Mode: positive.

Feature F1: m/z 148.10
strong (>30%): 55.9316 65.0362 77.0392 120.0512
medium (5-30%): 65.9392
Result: Reads as inorganic or metal-containing ion. A better scan would help confirm this. Eluted at 672 s.

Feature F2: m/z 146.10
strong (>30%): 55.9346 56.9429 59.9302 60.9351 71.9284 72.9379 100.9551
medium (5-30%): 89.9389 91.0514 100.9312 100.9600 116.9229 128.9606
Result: Reads as inorganic or metal-containing ion. Eluted at 672 s.

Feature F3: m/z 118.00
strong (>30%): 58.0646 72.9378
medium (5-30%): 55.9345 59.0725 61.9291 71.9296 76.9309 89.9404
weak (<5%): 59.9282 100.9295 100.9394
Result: Reads as inorganic or metal-containing ion. Eluted at 672 s.

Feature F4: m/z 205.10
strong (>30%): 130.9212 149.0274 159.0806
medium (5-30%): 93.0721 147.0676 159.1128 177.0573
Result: Reads as inorganic or metal-containing ion. A better scan would help confirm this. Eluted at 672 s.

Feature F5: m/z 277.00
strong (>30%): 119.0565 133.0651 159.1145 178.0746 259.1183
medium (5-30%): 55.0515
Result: Reads as inorganic or metal-containing ion. A better scan would help confirm this. Eluted at 673 s.

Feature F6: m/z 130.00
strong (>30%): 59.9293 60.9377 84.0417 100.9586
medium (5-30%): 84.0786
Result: Reads as inorganic or metal-containing ion. A better scan would help confirm this. Eluted at 673 s.

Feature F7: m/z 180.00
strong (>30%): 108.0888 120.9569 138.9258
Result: Reads as inorganic or metal-containing ion. A better scan would help confirm this. Eluted at 673 s.

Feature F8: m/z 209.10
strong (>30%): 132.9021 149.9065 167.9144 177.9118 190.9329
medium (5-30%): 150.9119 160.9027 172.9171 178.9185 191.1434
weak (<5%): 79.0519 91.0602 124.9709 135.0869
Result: Reads as inorganic or metal-containing ion. Eluted at 673 s.

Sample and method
Source: Mus musculus
Mass spectrometer: ABI Sciex 5600 TripleTOF
Preparation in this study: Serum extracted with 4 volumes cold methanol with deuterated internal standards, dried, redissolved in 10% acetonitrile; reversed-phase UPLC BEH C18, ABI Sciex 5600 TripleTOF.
Treatment: none (chow diet)
Genotype: wild type
Material: serum
Sample: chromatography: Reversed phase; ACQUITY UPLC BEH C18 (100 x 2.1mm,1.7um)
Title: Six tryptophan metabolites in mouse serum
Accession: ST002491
